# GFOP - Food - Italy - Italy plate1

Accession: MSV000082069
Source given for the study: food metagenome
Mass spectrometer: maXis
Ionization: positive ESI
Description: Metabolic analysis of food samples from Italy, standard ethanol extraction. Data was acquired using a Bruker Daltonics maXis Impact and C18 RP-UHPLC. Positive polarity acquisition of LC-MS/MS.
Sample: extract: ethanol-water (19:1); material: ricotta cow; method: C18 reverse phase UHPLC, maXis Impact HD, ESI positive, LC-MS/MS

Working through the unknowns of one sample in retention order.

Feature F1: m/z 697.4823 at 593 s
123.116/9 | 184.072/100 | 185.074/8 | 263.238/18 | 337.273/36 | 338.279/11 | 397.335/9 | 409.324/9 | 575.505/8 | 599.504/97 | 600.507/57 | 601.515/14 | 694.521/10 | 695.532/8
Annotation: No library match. No confident formula. Fragments with one fitting formula: 123.116 C9H15+.

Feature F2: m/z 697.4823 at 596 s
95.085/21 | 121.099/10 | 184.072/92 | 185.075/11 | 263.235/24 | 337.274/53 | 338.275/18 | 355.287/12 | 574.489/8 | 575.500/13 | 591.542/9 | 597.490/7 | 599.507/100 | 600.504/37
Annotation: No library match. No confident formula. Fragments with one fitting formula: 95.085 C7H11+.

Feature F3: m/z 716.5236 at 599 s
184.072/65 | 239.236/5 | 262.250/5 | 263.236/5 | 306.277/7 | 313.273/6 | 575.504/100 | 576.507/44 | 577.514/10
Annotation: Composition C39H75NO8P+; not identified further. Likely class: Glycerophospholipids. Confidence 1.00.
Peak assignments: 239.236 C16H31O+ | 262.250 C18H32N+ | 263.236 C18H31O+ | 306.277 C20H36NO+ | 313.273 C19H37O3+ | 577.514 C37H69O4+

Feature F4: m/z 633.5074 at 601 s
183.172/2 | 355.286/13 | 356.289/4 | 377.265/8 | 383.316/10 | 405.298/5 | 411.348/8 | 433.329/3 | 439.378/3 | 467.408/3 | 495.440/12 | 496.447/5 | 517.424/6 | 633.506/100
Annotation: Composition C39H69O6+; not identified further. A better scan would help confirm this.

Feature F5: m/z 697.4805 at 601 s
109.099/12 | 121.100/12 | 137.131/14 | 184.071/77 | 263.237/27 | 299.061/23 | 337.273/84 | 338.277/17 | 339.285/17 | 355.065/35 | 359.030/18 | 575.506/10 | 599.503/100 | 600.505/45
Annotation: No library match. No confident formula. Fragments with one fitting formula: 137.131 C10H17+, 121.100 C9H13+.

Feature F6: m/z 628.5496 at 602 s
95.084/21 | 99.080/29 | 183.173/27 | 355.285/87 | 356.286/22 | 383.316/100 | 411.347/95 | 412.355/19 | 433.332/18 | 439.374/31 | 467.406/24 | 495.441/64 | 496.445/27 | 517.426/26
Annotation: Tentative composition C37H74NO6+. This ion alone may not settle the call.

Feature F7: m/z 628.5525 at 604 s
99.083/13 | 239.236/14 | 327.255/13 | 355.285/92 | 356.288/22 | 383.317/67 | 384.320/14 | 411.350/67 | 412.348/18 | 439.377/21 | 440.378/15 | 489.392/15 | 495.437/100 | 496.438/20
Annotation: Tentative composition C37H74NO6+. This ion alone may not settle the call.

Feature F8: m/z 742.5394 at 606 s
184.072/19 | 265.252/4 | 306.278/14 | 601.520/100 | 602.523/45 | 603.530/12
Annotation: Composition C41H77NO8P+; not identified further.

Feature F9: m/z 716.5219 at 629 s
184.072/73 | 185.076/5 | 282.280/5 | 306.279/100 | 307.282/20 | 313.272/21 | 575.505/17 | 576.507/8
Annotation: Composition C39H75NO8P+; not identified further.

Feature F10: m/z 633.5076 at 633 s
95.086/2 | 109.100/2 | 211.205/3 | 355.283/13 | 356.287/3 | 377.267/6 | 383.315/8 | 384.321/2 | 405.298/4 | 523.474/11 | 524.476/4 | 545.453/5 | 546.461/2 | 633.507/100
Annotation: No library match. No confident formula. Fragments with one fitting formula: 109.100 C8H13+.

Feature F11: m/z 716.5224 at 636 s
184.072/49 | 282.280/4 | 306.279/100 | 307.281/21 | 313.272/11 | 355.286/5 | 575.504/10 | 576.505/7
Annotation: Tentative composition C39H75NO8P+. A better scan would help confirm this.

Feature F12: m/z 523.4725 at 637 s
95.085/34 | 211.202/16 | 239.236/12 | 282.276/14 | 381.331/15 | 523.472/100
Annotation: Tentative composition C33H63O4+. Confidence 0.64.
Peak assignments: 95.085 C7H11+ | 239.236 C16H31O+ | 381.331 C24H45O3+ | 523.472 precursor

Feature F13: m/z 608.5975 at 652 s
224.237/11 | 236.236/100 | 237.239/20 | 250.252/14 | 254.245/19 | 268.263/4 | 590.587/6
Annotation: Tentatively the lipid Cer 39:1;O2 (C39H77NO3, [M+H]+). Confidence 0.66.
Peak assignments: 224.237 C15H30N+ | 236.236 C16H30N+ | 250.252 C17H32N+ | 254.245 C16H32NO+

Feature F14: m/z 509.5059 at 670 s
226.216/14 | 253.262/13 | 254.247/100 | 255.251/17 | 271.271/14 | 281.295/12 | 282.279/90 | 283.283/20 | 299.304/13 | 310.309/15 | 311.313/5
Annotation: [M+H]+ of C32H64N2O2; a weak lead is N-[2-(tetradecanoylamino)ethyl]hexadecanamide, CCCCCCCCCCCCCCCC(=O)NCCNC(=O)CCCCCCCCCCCCC or something close to it. Likely class: Fatty Acyls. Confidence 0.50.
Candidates for C32H64N2O2 [M+H]+, with the chance of each: 50% N-[2-(tetradecanoylamino)ethyl]hexadecanamide, CCCCCCCCCCCCCCCC(=O)NCCNC(=O)CCCCCCCCCCCCC | 50% not listed
Peak assignments: 226.216 C14H28NO+ | 253.262 C16H33N2+ | 254.247 C16H32NO+ | 271.271 C16H35N2O+ | 299.304 C18H39N2O+ | 310.309 C20H40NO+

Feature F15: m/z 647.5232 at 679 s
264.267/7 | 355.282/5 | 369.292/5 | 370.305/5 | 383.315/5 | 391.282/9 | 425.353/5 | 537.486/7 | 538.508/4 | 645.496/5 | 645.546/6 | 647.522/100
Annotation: Tentative composition C40H71O6+.

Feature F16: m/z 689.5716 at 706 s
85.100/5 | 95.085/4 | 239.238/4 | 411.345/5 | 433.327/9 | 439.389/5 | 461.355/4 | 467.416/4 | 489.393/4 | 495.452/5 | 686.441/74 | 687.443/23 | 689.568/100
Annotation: Tentative composition C41H78NaO6+. A better scan would help confirm this.

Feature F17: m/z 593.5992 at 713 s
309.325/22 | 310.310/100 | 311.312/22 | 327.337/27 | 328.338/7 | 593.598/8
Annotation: Tentative composition C38H77N2O2+. The call may need more than this one scan.

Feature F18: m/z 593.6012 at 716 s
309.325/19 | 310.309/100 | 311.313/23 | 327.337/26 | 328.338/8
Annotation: [M+H]+ of C38H76N2O2; probably CCCCCCCCCCCCCCCCCC(=O)NCCNC(=O)CCCCCCCCCCCCCCCCC or a near isomer. Likely class: Fatty Acyls. Confidence 0.75.
Candidates for C38H76N2O2 [M+H]+, with the chance of each: 75% CCCCCCCCCCCCCCCCCC(=O)NCCNC(=O)CCCCCCCCCCCCCCCCC | 25% not listed
Peak assignments: 309.325 C20H41N2+ | 310.309 C20H40NO+

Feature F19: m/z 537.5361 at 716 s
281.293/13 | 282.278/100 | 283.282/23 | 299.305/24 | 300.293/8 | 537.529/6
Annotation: [M+H]+ of C34H68N2O2; a weak lead is N-[2-(hexadecanoylamino)ethyl]hexadecanamide, CCCCCCCCCCCCCCCC(=O)NCCNC(=O)CCCCCCCCCCCCCCC or something close to it. Likely class: Fatty Acyls. Confidence 0.68.
Candidates for C34H68N2O2 [M+H]+, with the chance of each: 68% N-[2-(hexadecanoylamino)ethyl]hexadecanamide, CCCCCCCCCCCCCCCC(=O)NCCNC(=O)CCCCCCCCCCCCCCC | 32% not listed
Peak assignments: 281.293 C18H37N2+ | 282.278 C18H36NO+ | 299.305 C18H39N2O+ | 537.529 precursor

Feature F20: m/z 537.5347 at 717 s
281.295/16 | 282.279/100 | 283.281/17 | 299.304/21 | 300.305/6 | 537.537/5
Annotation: [M+H]+ of C34H68N2O2; a weak lead is N-[2-(hexadecanoylamino)ethyl]hexadecanamide, CCCCCCCCCCCCCCCC(=O)NCCNC(=O)CCCCCCCCCCCCCCC or something close to it. Likely class: Fatty Acyls. Confidence 0.68.
Candidates for C34H68N2O2 [M+H]+, with the chance of each: 68% N-[2-(hexadecanoylamino)ethyl]hexadecanamide, CCCCCCCCCCCCCCCC(=O)NCCNC(=O)CCCCCCCCCCCCCCC | 32% not listed
Peak assignments: 281.295 C18H37N2+ | 282.279 C18H36NO+ | 299.304 C18H39N2O+ | 537.537 precursor

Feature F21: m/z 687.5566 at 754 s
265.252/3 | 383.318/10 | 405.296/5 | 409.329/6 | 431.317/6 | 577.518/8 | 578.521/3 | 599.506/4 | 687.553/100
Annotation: Tentative composition C41H76NaO6+. A better scan would help confirm this.

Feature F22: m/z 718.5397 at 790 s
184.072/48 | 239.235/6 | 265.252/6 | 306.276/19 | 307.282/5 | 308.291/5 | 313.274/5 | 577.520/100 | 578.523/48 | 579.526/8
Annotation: Composition C39H77NO8P+; not identified further. Likely class: Glycerophospholipids. Confidence 1.00.
Peak assignments: 239.235 C16H31O+ | 265.252 C18H33O+ | 306.276 C20H36NO+ | 308.291 C20H38NO+

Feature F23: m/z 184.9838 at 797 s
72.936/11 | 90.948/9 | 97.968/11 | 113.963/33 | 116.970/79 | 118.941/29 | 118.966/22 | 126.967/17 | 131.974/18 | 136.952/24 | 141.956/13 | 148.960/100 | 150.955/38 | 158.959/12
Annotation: Likely inorganic or metal-containing ion. Confidence 0.80.
